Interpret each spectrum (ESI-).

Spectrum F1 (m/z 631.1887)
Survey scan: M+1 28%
* 71.0134 -> 0.13 = C3H3O2-;
* 72.9927 -> 0.09 = C2HO3-;
* 85.0290 -> 0.37 = C4H5O2-;
* 95.0133 -> 0.15 = C5H3O2-;
* 113.0238 -> 1.00 = C5H5O3-;
* 133.0136 -> 0.12 = C4H5O5-;
* 151.0393 -> 0.27 = C8H7O3-;
* 175.0240 -> 0.29 = C6H7O6-;
* 279.1225 -> 0.11 = C15H19O5-;
* 455.1549 -> 0.16
ID: C27H35O17-; most likely C27H36O17 as [M-H]-. No structure assigned. tR 7.6 min. CE 35.

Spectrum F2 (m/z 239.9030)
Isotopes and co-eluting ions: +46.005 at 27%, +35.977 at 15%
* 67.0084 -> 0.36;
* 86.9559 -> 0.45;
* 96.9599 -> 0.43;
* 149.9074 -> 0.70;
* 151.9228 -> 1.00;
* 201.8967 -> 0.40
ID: Likely inorganic or metal-containing ion. tR 7.6 min. CE 35.

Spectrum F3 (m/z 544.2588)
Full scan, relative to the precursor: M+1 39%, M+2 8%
* 74.0243 -> 0.20 = C2H4NO2-;
* 96.9596 -> 1.00 = HO4S-;
* 116.0346 -> 0.07 = C4H6NO3-;
* 140.9576 -> 0.02;
* 162.9096 -> 0.02;
* 174.9555 -> 0.05;
* 233.1599 -> 0.02;
* 360.8573 -> 0.02;
* 464.3004 -> 0.11 = C26H42NO6- (loss of SO3);
* 544.2578 -> 0.14 = C26H42NO9S- (precursor)
ID: Tentatively CC(CCC(=O)NCC(=O)O)C1CCC2C3C(O)CC4CC(OS(=O)(=O)O)CCC4(C)C3CC(O)C12C or a related isomer (C26H43NO9S, [M-H]-). Likely class: Steroids and steroid derivatives. tR 7.6 min. CE 35.
Chance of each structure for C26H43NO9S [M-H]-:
- 5% CC(CCC(=O)NCC(=O)O)C1CCC2C3C(O)CC4CC(OS(=O)(=O)O)CCC4(C)C3CC(O)C12C
- 4% CC(CCC(=O)NCC(=O)O)C1CCC2C3C(OS(=O)(=O)O)CC4CC(O)CCC4(C)C3CC(O)C12C
- 3% Cholane glycine derivative, CC(CCC(=O)NCC(=O)O)C1CCC2C3C(O)CC4CC(O)CCC4(C)C3CC(OS(=O)(=O)O)C12C
- 88% none of these

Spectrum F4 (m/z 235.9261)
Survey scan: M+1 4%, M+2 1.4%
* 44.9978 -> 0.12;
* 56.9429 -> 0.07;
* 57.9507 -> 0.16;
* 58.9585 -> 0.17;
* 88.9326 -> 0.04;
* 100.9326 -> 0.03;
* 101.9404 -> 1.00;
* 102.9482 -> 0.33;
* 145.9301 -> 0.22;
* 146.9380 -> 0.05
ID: Likely inorganic or metal-containing ion. tR 7.6 min. CE 35.

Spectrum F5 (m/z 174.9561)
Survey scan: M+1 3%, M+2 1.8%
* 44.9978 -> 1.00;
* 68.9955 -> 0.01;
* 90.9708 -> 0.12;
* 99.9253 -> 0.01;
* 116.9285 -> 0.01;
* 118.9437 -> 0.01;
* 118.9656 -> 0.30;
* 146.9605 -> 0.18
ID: Likely inorganic or metal-containing ion. tR 7.6 min. CE 35.

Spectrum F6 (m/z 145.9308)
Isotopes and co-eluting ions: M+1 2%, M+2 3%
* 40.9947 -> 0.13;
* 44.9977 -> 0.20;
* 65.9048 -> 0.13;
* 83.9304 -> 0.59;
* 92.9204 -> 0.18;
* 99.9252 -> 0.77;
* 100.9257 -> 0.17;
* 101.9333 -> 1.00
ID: Likely inorganic or metal-containing ion. tR 7.7 min. CE 35.

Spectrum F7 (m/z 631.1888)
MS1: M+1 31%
* 71.0134 -> 0.16 = C3H3O2-;
* 85.0290 -> 0.45 = C4H5O2-;
* 95.0134 -> 0.18 = C5H3O2-;
* 113.0238 -> 1.00 = C5H5O3-;
* 114.0271 -> 0.25;
* 133.0134 -> 0.12 = C4H5O5-;
* 151.0392 -> 0.30 = C8H7O3-;
* 175.0241 -> 0.26 = C6H7O6-;
* 279.1225 -> 0.10 = C15H19O5-;
* 456.1590 -> 0.17
ID: C27H35O17-; most likely C27H36O17 as [M-H]-. No structure assigned. tR 7.7 min. CE 35.

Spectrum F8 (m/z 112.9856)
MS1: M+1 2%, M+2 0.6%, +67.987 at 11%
* 44.9977 -> 0.61;
* 68.9953 -> 1.00 = CF3- (loss of CO2);
* 112.9850 -> 0.01 = C2F3O2- (precursor)
ID: Likely Trifluoroacetic acid, O=C(O)C(F)(F)F (C2HF3O2, [M-H]-). Likely class: Carboxylic acids and derivatives. tR 7.7 min. CE 35.
Chance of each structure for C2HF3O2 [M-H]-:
- 81% Trifluoroacetic acid, O=C(O)C(F)(F)F
- 19% none of these

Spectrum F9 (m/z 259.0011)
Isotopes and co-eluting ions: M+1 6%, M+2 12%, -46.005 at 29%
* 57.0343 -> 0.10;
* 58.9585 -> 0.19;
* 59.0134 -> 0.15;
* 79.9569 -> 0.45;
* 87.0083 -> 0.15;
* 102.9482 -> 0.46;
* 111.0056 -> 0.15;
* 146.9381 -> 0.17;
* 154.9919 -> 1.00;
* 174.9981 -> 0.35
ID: Unassigned. tR 7.7 min. CE 35.

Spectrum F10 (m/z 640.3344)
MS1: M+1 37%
* 74.0243 -> 1.00 = C2H4NO2-;
* 75.0083 -> 0.14 = C2H3O3-;
* 85.0290 -> 0.16 = C4H5O2-;
* 99.0083 -> 0.05 = C4H3O3-;
* 113.0238 -> 0.29 = C5H5O3-;
* 175.0242 -> 0.10 = C6H7O6-;
* 279.0768 -> 0.12;
* 464.3006 -> 0.42 = C26H42NO6- (loss of C6H8O6);
* 569.0885 -> 0.06;
* 640.3333 -> 0.57 = C32H50NO12- (precursor)
ID: Tentatively CC(CCC(=O)NCC(=O)O)C1CCC2C3C(O)CC4CC(OC5OC(C(=O)O)C(O)C(O)C5O)CCC4(C)C3CC(O)C12C or a related isomer (C32H51NO12, [M-H]-). Likely class: Steroids and steroid derivatives. tR 7.7 min. CE 35.
Chance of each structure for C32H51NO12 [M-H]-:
- 13% CC(CCC(=O)NCC(=O)O)C1CCC2C3C(O)CC4CC(OC5OC(C(=O)O)C(O)C(O)C5O)CCC4(C)C3CC(O)C12C
- 6% CC(CCC(=O)NCC(=O)O)C1CCC2C3C(OC4OC(C(=O)O)C(O)C(O)C4O)C(O)C4CC(O)CCC4(C)C3CCC12C (in silico)
- 4% CC(CCC(=O)NCC(=O)O)C1CCC2C3CCC4CC(OC5OC(C(=O)O)C(O)C(O)C5O)CC(O)C4(C)C3CC(O)C12C
- 3% CC(CCC(=O)NCC(=O)O)C1CCC2C3C(O)C(OC4OC(C(=O)O)C(O)C(O)C4O)C4CC(O)CCC4(C)C3CCC12C (in silico)
- 74% none of these

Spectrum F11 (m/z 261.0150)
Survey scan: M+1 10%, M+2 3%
* 59.0135 -> 0.25 = C2H3O2-;
* 83.9304 -> 0.63;
* 99.9252 -> 0.87;
* 115.0252 -> 0.15;
* 130.0486 -> 0.20;
* 161.0150 -> 0.20;
* 162.0183 -> 0.68;
* 163.0262 -> 1.00;
* 182.0292 -> 0.15 = C8H4F2N2O-•;
* 183.0324 -> 0.28 = C8H6FNO3-•
ID: [M-H]- of C9H8F2N2O3S; best candidate, uncertain: 6-(difluoromethoxy)-2-methylsulfonyl-1H-benzimidazole, CS(=O)(=O)c1nc2ccc(OC(F)F)cc2[nH]1. A better scan would help confirm this. tR 7.7 min. CE 35.
Chance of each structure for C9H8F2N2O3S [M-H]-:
- 58% 6-(difluoromethoxy)-2-methylsulfonyl-1H-benzimidazole, CS(=O)(=O)c1nc2ccc(OC(F)F)cc2[nH]1
- 42% none of these

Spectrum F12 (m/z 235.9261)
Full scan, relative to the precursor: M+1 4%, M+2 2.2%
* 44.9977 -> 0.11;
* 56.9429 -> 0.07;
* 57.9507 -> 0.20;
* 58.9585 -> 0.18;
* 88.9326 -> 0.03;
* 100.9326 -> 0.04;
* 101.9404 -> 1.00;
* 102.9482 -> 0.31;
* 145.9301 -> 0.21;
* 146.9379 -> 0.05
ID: Likely inorganic or metal-containing ion. tR 7.7 min. CE 35.

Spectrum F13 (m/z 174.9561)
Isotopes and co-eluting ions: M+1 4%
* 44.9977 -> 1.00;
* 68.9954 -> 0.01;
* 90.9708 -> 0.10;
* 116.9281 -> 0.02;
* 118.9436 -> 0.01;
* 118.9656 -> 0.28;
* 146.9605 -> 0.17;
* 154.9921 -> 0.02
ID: Likely inorganic or metal-containing ion. tR 7.7 min. CE 35.

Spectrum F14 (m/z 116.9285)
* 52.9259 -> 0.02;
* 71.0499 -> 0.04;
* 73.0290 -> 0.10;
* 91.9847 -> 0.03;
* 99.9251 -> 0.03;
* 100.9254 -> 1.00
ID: Likely inorganic or metal-containing ion. tR 7.7 min. CE 35.

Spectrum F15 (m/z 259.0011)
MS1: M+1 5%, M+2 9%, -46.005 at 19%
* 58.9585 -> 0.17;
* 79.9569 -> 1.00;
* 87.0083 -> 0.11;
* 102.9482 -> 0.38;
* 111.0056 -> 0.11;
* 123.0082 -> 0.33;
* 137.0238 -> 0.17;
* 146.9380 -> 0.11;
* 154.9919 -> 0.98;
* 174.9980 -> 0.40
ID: No annotation. tR 7.7 min. CE 35.

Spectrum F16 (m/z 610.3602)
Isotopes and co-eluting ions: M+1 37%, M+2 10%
* 74.0243 -> 1.00 = C2H4NO2-;
* 203.1763 -> 0.09;
* 205.1965 -> 0.08;
* 242.1111 -> 0.08
ID: C32H52NO10-; most likely C32H53NO10 as [M-H]-. No structure assigned. tR 7.7 min. CE 35.
Chance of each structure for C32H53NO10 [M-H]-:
- 10% CC(CCC(=O)NCC(=O)O)C1CCC2C3C(O)CC4CC(OC5OC(CO)C(O)C(O)C5O)CCC4(C)C3CCC12C (in silico)
- 90% none of these

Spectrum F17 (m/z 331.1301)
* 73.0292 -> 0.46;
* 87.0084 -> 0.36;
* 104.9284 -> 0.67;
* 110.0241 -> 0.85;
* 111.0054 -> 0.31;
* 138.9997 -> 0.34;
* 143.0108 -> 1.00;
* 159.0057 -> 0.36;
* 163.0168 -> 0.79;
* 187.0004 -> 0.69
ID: Tentative composition C17H19N2O5-. A better scan would help confirm this. The spectrum may be mixed. tR 7.7 min. CE 35.

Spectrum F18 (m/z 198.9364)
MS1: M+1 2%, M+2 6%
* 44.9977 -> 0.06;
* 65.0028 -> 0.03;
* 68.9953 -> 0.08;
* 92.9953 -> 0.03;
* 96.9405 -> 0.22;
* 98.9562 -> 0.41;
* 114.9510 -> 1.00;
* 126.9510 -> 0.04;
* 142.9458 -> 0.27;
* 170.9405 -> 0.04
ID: Likely inorganic or metal-containing ion. tR 7.7 min. CE 35.

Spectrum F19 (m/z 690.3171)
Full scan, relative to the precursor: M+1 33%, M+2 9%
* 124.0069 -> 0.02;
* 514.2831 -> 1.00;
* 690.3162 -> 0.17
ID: Tentative composition C32H52NO13S-. tR 7.7 min. CE 35.
Chance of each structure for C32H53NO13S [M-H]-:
- 12% CC(CCC(=O)NCCS(=O)(=O)O)C1CCC2C3C(O)CC4CC(OC5OC(C(=O)O)C(O)C(O)C5O)CCC4(C)C3CC(O)C12C (in silico)
- 88% none of these

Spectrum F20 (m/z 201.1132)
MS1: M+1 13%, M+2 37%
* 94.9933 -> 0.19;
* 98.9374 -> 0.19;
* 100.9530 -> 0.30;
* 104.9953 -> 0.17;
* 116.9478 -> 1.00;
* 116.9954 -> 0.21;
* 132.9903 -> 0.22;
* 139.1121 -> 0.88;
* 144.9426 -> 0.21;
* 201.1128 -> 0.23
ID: Unassigned. tR 7.7 min. CE 35.

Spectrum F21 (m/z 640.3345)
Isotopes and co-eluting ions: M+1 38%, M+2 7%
* 71.0134 -> 0.08 = C3H3O2-;
* 74.0243 -> 1.00 = C2H4NO2-;
* 75.0083 -> 0.14 = C2H3O3-;
* 85.0290 -> 0.21 = C4H5O2-;
* 95.0134 -> 0.06 = C5H3O2-;
* 99.0082 -> 0.06 = C4H3O3-;
* 113.0238 -> 0.27 = C5H5O3-;
* 175.0241 -> 0.11 = C6H7O6-;
* 464.3008 -> 0.69 = C26H42NO6- (loss of C6H8O6);
* 640.3331 -> 0.59 = C32H50NO12- (precursor)
ID: Tentatively CC(CCC(=O)NCC(=O)O)C1CCC2C3C(O)CC4CC(OC5OC(C(=O)O)C(O)C(O)C5O)CCC4(C)C3CC(O)C12C or a related isomer (C32H51NO12, [M-H]-). tR 7.7 min. CE 35.
Chance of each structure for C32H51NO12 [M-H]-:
- 13% CC(CCC(=O)NCC(=O)O)C1CCC2C3C(O)CC4CC(OC5OC(C(=O)O)C(O)C(O)C5O)CCC4(C)C3CC(O)C12C
- 6% CC(CCC(=O)NCC(=O)O)C1CCC2C3C(OC4OC(C(=O)O)C(O)C(O)C4O)C(O)C4CC(O)CCC4(C)C3CCC12C (in silico)
- 4% CC(CCC(=O)NCC(=O)O)C1CCC2C3CCC4CC(OC5OC(C(=O)O)C(O)C(O)C5O)CC(O)C4(C)C3CC(O)C12C
- 3% CC(CCC(=O)NCC(=O)O)C1CCC2C3C(O)C(OC4OC(C(=O)O)C(O)C(O)C4O)C4CC(O)CCC4(C)C3CCC12C (in silico)
- 74% none of these

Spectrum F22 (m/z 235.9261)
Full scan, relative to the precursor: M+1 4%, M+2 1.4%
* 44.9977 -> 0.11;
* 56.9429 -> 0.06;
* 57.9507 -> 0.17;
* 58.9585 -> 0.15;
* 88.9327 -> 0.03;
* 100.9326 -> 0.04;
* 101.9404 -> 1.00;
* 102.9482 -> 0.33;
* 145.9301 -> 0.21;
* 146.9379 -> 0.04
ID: Likely inorganic or metal-containing ion. tR 7.8 min. CE 35.

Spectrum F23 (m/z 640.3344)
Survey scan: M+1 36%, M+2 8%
* 71.0134 -> 0.08 = C3H3O2-;
* 74.0243 -> 1.00 = C2H4NO2-;
* 75.0083 -> 0.15 = C2H3O3-;
* 75.0277 -> 0.06;
* 85.0290 -> 0.20 = C4H5O2-;
* 99.0083 -> 0.08 = C4H3O3-;
* 113.0238 -> 0.28 = C5H5O3-;
* 175.0240 -> 0.08 = C6H7O6-;
* 464.3010 -> 0.13;
* 465.3044 -> 0.64 = C23H45O9- (loss of C9H5NO3)
ID: Tentatively CC(CCC(=O)NCC(=O)O)C1CCC2C3C(O)CC4CC(OC5OC(C(=O)O)C(O)C(O)C5O)CCC4(C)C3CC(O)C12C or a related isomer (C32H51NO12, [M-H]-). Likely class: Steroids and steroid derivatives. tR 7.8 min. CE 35.
Chance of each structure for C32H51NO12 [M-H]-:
- 13% CC(CCC(=O)NCC(=O)O)C1CCC2C3C(O)CC4CC(OC5OC(C(=O)O)C(O)C(O)C5O)CCC4(C)C3CC(O)C12C
- 6% CC(CCC(=O)NCC(=O)O)C1CCC2C3C(OC4OC(C(=O)O)C(O)C(O)C4O)C(O)C4CC(O)CCC4(C)C3CCC12C (in silico)
- 4% CC(CCC(=O)NCC(=O)O)C1CCC2C3CCC4CC(OC5OC(C(=O)O)C(O)C(O)C5O)CC(O)C4(C)C3CC(O)C12C
- 3% CC(CCC(=O)NCC(=O)O)C1CCC2C3C(O)C(OC4OC(C(=O)O)C(O)C(O)C4O)C4CC(O)CCC4(C)C3CCC12C (in silico)
- 74% none of these

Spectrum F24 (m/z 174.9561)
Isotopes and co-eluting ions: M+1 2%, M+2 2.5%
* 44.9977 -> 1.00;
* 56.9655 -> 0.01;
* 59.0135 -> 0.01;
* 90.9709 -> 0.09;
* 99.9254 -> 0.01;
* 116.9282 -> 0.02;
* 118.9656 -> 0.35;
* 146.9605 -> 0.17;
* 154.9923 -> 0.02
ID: Likely inorganic or metal-containing ion. tR 7.8 min. CE 35.

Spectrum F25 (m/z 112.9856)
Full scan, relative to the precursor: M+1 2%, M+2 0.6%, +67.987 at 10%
* 44.9977 -> 0.47;
* 68.9953 -> 1.00 = CF3- (loss of CO2);
* 112.9850 -> 0.01 = C2F3O2- (precursor)
ID: Likely Trifluoroacetic acid, O=C(O)C(F)(F)F (C2HF3O2, [M-H]-). Likely class: Carboxylic acids and derivatives. tR 7.8 min. CE 35.
Chance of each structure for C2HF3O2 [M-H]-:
- 81% Trifluoroacetic acid, O=C(O)C(F)(F)F
- 19% none of these

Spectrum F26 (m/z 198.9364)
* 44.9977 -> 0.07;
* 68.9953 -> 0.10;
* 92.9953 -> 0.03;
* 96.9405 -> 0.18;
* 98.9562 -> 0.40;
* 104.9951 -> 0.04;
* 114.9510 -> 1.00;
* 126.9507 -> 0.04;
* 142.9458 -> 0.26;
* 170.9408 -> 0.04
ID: Likely inorganic or metal-containing ion. tR 7.8 min. CE 35.

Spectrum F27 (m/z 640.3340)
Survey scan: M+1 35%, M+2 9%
* 74.0243 -> 1.00 = C2H4NO2-;
* 75.0082 -> 0.12 = C2H3O3-;
* 75.0278 -> 0.12;
* 85.0291 -> 0.13 = C4H5O2-;
* 94.0520 -> 0.12;
* 113.0238 -> 0.31 = C5H5O3-;
* 464.3022 -> 0.13;
* 465.3040 -> 0.11 = C23H45O9- (loss of C9H5NO3);
* 466.3069 -> 0.43 = C30H42O4-•;
* 560.0783 -> 0.10
ID: Tentatively CC(CCC(=O)NCC(=O)O)C1CCC2C3C(O)CC4CC(OC5OC(C(=O)O)C(O)C(O)C5O)CCC4(C)C3CC(O)C12C or a related isomer (C32H51NO12, [M-H]-). Likely class: Steroids and steroid derivatives. tR 7.8 min. CE 35.
Chance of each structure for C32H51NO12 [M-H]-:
- 13% CC(CCC(=O)NCC(=O)O)C1CCC2C3C(O)CC4CC(OC5OC(C(=O)O)C(O)C(O)C5O)CCC4(C)C3CC(O)C12C
- 6% CC(CCC(=O)NCC(=O)O)C1CCC2C3C(OC4OC(C(=O)O)C(O)C(O)C4O)C(O)C4CC(O)CCC4(C)C3CCC12C (in silico)
- 4% CC(CCC(=O)NCC(=O)O)C1CCC2C3CCC4CC(OC5OC(C(=O)O)C(O)C(O)C5O)CC(O)C4(C)C3CC(O)C12C
- 3% CC(CCC(=O)NCC(=O)O)C1CCC2C3C(O)C(OC4OC(C(=O)O)C(O)C(O)C4O)C4CC(O)CCC4(C)C3CCC12C (in silico)
- 74% none of these

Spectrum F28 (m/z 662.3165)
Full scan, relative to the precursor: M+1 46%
* 72.9928 -> 0.10 = C2HO3-;
* 74.0244 -> 0.17 = C2H4NO2-;
* 85.0290 -> 0.15 = C4H5O2-;
* 113.0238 -> 0.41 = C5H5O3-;
* 133.0136 -> 0.09 = C4H5O5-;
* 143.1629 -> 0.08;
* 154.9954 -> 0.16 = C4H4NaO5-;
* 210.8499 -> 0.08;
* 468.2730 -> 0.17 = C28H38NO5- (loss of C4H11NaO7);
* 662.3107 -> 1.00 = C32H49NNaO12- (precursor)
ID: C32H49NNaO12-; most likely C32H51NO12 as [M+Na-2H]-. No structure assigned. Likely class: Steroids and steroid derivatives. This ion alone may not settle the call. tR 7.8 min. CE 35.

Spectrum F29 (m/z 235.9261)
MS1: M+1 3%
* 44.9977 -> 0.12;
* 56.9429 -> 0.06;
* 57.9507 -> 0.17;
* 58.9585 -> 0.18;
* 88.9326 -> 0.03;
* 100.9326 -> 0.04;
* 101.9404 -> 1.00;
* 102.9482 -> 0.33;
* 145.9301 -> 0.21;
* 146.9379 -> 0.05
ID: Likely inorganic or metal-containing ion. tR 7.8 min. CE 35.

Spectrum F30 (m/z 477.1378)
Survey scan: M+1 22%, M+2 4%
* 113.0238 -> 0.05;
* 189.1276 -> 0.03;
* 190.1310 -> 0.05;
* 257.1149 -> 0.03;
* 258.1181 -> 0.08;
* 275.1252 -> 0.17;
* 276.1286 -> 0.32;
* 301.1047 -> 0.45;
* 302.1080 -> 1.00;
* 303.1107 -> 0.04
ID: Ion formula C21H26NaO11-; adduct and structure open. This ion alone may not settle the call. Much of the strong signal is not assigned to this ion. tR 7.8 min. CE 35.

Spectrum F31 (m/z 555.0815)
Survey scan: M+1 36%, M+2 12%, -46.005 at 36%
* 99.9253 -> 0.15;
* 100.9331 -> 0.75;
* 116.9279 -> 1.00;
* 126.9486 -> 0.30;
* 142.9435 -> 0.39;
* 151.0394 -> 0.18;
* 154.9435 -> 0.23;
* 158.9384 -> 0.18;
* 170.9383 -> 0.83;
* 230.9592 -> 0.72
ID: Likely inorganic or metal-containing ion. tR 7.8 min. CE 35.

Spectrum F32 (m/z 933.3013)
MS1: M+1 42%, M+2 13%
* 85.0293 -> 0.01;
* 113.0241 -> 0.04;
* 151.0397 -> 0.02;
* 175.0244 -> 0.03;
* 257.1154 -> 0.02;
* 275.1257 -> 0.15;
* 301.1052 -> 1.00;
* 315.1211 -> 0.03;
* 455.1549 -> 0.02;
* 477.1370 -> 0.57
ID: Tentative composition C42H54NaO22-. This ion alone may not settle the call. tR 7.8 min. CE 35.

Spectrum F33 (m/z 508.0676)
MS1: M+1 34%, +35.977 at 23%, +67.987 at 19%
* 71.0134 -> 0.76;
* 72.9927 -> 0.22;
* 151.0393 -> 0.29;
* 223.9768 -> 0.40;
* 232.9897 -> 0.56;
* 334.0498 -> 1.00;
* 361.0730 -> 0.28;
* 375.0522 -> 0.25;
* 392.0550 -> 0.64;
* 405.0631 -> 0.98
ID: Likely metal adduct ion. tR 7.8 min. CE 35.

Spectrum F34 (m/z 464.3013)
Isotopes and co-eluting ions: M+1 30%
* 74.0243 -> 1.00 = C2H4NO2-;
* 400.2842 -> 0.01;
* 464.3007 -> 0.29 = C26H42NO6- (precursor)
ID: Likely glycocholic acid, CC(CCC(=O)NCC(=O)O)C1CCC2C3C(O)CC4CC(O)CCC4(C)C3CC(O)C12C or a close isomer (C26H43NO6, [M-H]-). tR 7.8 min. CE 35.
Chance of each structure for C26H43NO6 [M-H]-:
- 16% glycohyocholic acid, CC(CCC(=O)NCC(=O)O)C1CCC2C3C(O)C(O)C4CC(O)CCC4(C)C3CCC12C
- 15% glycocholic acid, CC(CCC(=O)NCC(=O)O)C1CCC2C3C(O)CC4CC(O)CCC4(C)C3CC(O)C12C
- 3% CC(CCC(=O)NCC(=O)O)C1CCC2C3(O)CCC4CC(O)CCC4(C)C3CC(O)C12C
- 66% none of these

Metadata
Organism or sample type: Homo sapiens
Mass spectrometer: Thermo Orbitrap Fusion Lumos Tribrid
Sample metadata: method: reversed-phase negative; time: day 28 after CAR T infusion; treatment: CD19 CAR T cell therapy; material: bone marrow serum; clinical group: leukemia, long-term responder to CD19 CAR T therapy; outcome: Long-term responders
Data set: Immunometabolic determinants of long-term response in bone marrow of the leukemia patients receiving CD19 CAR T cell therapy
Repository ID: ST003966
